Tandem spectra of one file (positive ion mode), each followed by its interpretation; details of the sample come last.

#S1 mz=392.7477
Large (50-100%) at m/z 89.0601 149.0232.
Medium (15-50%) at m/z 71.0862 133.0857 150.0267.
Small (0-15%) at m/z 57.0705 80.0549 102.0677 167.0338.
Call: Small ions: 133.0857 C6H13O3+, 89.0601 C4H9O2+. The spectrum may be mixed. Observed at 9.1 min. Collision energy 30.

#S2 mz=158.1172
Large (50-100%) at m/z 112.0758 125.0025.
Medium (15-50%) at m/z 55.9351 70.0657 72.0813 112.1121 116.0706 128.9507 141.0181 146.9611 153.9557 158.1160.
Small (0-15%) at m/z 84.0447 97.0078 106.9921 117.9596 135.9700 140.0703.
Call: Ion C8H16NO2+, likely [M+H]+ of C8H15NO2; structure open. The spectrum may be mixed. Observed at 9.1 min. Collision energy 30.

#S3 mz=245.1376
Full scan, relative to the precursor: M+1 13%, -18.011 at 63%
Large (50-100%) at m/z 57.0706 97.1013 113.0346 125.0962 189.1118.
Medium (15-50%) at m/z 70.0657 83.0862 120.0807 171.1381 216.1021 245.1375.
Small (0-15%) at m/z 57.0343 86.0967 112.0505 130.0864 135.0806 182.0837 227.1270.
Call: Mass differences fit H2O to 227.1270, C2H2O3 to 171.1381, C6H10O5 to 83.0862. Small ions: 171.1381 C10H19O2+, 125.0962 C8H13O+, 120.0807 C8H10N+, 112.0505 C4H6N3O+, 97.1013 C7H13+, 86.0967 C5H12N+, 83.0862 C6H11+, 70.0657 C4H8N+. Observed at 9.2 min. Collision energy 30.

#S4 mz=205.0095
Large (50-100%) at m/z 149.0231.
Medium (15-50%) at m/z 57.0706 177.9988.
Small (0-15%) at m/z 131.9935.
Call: Small ions: 149.0231 C8H5O3+. The spectrum may be mixed. Observed at 9.3 min. Collision energy 30.

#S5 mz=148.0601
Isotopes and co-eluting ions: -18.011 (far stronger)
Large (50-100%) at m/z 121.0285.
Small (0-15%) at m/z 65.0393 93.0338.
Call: Ion formula C5H10NO4+; adduct and structure open. Some main peaks are unassigned, so the spectrum may be mixed. Observed at 9.3 min. Collision energy 30.

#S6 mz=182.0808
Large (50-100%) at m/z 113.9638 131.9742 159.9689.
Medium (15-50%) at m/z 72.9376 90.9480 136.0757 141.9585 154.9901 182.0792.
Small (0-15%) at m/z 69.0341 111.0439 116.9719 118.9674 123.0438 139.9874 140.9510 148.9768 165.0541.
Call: Small ions: 136.0757 C8H10NO+, 123.0438 C7H7O2+, 111.0439 C6H7O2+, 69.0341 C4H5O+. The spectrum may be mixed. Observed at 9.3 min. Collision energy 30.

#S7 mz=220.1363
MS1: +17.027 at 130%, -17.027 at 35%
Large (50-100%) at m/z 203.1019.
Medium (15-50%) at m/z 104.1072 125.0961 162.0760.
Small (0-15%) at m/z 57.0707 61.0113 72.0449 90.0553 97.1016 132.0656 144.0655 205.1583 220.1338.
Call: Tentative composition C10H22NO2S+. Another ion of the same compound would help confirm this. Some main peaks are unassigned, so the spectrum may be mixed. Observed at 9.3 min. Collision energy 30.

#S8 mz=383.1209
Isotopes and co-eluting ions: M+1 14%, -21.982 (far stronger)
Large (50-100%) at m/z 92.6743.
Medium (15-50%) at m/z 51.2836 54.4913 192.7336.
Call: Ion formula C18H20N2NaO6+; adduct and structure open. Another ion of the same compound would help confirm this. Some main peaks are unassigned, so the spectrum may be mixed. Observed at 9.4 min. Collision energy 30.

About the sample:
Sample origin: Mus musculus
Instrument: Thermo Q Exactive Orbitrap
Method: positive mode
Strain: C57BL/6
Treatment: unilateral ischemia-reperfusion (UIR)
Material: kidney
Time: day 21 after surgery
Run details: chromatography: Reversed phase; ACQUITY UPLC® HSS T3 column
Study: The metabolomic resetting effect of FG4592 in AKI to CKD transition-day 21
